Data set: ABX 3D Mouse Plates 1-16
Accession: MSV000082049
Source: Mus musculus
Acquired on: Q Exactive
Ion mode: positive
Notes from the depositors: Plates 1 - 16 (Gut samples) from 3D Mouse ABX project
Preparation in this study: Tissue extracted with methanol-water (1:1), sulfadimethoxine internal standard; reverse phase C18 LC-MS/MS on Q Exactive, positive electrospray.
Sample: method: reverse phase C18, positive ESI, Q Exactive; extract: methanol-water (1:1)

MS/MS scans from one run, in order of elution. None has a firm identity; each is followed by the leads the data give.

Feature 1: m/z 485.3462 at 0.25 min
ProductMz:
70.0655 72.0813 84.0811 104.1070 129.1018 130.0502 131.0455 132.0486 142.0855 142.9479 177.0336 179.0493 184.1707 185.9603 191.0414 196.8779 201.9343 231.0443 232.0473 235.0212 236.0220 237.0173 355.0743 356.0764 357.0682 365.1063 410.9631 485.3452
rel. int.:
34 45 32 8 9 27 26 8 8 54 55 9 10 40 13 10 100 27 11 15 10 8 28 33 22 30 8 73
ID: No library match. No formula scored well. Small ions: 130.0502 C5H8NO3+, 104.1070 C5H14NO+, 84.0811 C5H10N+, 72.0813 C4H10N+, 70.0655 C4H8N+.

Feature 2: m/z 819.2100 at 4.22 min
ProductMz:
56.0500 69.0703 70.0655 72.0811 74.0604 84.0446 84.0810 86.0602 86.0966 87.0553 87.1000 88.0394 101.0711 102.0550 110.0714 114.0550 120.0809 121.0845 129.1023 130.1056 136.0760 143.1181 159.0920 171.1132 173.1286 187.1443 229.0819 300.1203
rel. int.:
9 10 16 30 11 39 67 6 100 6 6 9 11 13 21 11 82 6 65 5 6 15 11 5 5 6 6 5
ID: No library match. No formula scored well. Small ions: 171.1132 C8H15N2O2+, 159.0920 C10H11N2+, 143.1181 C7H15N2O+, 136.0760 C8H10NO+, 129.1023 C6H13N2O+, 120.0809 C8H10N+, 114.0550 C5H8NO2+, 110.0714 C5H8N3+, 102.0550 C4H8NO2+, 101.0711 C4H9N2O+, 88.0394 C3H6NO2+, 87.0553 C3H7N2O+, 86.0966 C5H12N+, 86.0602 C4H8NO+, 84.0810 C5H10N+, 84.0446 C4H6NO+, 74.0604 C3H8NO+, 72.0811 C4H10N+, 70.0655 C4H8N+, 69.0703 C5H9+, 56.0500 C3H6N+.

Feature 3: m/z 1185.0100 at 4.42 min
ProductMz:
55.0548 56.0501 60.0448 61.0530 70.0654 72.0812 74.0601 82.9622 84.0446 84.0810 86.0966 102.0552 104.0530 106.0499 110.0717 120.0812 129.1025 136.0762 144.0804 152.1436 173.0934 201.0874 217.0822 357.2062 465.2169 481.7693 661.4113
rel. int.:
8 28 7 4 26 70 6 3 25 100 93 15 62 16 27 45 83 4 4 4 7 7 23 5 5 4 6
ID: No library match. No formula scored well. Small ions: 129.1025 C6H13N2O+, 120.0812 C8H10N+, 110.0717 C5H8N3+, 106.0499 C3H8NO3+, 102.0552 C4H8NO2+, 86.0966 C5H12N+, 84.0810 C5H10N+, 84.0446 C4H6NO+, 74.0601 C3H8NO+, 72.0812 C4H10N+, 70.0654 C4H8N+, 60.0448 C2H6NO+, 56.0501 C3H6N+, 55.0548 C4H7+.

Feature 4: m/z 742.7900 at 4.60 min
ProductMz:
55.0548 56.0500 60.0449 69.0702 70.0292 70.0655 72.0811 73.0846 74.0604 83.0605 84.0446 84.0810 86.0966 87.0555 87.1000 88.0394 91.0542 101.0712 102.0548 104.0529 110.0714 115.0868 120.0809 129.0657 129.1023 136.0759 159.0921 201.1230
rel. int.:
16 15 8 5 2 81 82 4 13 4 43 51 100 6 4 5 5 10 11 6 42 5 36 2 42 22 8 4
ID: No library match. Formula candidates: C50H100N3+ (62% of fragment height). Small ions: 159.0921 C10H11N2+, 136.0759 C8H10NO+, 129.1023 C6H13N2O+, 120.0809 C8H10N+, 110.0714 C5H8N3+, 102.0548 C4H8NO2+, 101.0712 C4H9N2O+, 88.0394 C3H6NO2+, 87.0555 C3H7N2O+, 86.0966 C5H12N+, 84.0810 C5H10N+, 84.0446 C4H6NO+, 74.0604 C3H8NO+, 72.0811 C4H10N+, 70.0655 C4H8N+, 69.0702 C5H9+, 60.0449 C2H6NO+, 56.0500 C3H6N+, 55.0548 C4H7+.

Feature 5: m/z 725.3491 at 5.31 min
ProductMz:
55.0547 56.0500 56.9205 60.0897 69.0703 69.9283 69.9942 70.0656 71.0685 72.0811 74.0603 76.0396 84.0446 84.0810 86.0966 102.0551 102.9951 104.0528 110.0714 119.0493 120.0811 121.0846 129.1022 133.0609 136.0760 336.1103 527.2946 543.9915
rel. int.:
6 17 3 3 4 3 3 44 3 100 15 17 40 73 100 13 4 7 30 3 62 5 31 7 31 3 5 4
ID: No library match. No formula scored well. Small ions: 136.0760 C8H10NO+, 129.1022 C6H13N2O+, 120.0811 C8H10N+, 110.0714 C5H8N3+, 102.0551 C4H8NO2+, 86.0966 C5H12N+, 84.0810 C5H10N+, 84.0446 C4H6NO+, 76.0396 C2H6NO2+, 74.0603 C3H8NO+, 72.0811 C4H10N+, 70.0656 C4H8N+, 56.0500 C3H6N+, 55.0547 C4H7+.

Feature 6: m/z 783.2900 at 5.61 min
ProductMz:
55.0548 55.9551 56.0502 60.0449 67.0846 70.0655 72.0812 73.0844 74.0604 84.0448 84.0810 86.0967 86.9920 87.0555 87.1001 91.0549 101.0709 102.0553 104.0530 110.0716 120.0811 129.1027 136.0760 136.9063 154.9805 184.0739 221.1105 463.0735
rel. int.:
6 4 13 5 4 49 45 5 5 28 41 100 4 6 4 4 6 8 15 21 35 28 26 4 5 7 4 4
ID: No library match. No formula scored well. Small ions: 136.0760 C8H10NO+, 129.1027 C6H13N2O+, 120.0811 C8H10N+, 110.0716 C5H8N3+, 102.0553 C4H8NO2+, 101.0709 C4H9N2O+, 87.0555 C3H7N2O+, 86.0967 C5H12N+, 84.0810 C5H10N+, 84.0448 C4H6NO+, 74.0604 C3H8NO+, 72.0812 C4H10N+, 70.0655 C4H8N+, 55.0548 C4H7+.

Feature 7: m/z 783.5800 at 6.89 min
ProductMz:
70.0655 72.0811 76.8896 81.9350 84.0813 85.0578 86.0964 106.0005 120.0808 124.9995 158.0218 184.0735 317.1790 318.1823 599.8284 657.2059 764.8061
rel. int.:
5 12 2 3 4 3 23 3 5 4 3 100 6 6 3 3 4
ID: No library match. No formula scored well. Small ions: 120.0808 C8H10N+, 86.0964 C5H12N+, 72.0811 C4H10N+, 70.0655 C4H8N+.

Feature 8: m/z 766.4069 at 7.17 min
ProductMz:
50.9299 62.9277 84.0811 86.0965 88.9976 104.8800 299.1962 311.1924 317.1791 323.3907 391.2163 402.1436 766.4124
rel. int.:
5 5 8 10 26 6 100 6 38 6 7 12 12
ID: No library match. No formula scored well. Small ions: 86.0965 C5H12N+, 84.0811 C5H10N+.

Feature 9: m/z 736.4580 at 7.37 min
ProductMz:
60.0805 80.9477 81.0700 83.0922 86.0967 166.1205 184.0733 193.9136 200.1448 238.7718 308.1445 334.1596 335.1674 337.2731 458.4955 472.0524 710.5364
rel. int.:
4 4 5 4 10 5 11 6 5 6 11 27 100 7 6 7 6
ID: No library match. Formula candidates: C47H62NO6+ (60% of fragment height); C38H67NNaO11+ (64% of fragment height). Small ions: 86.0967 C5H12N+.
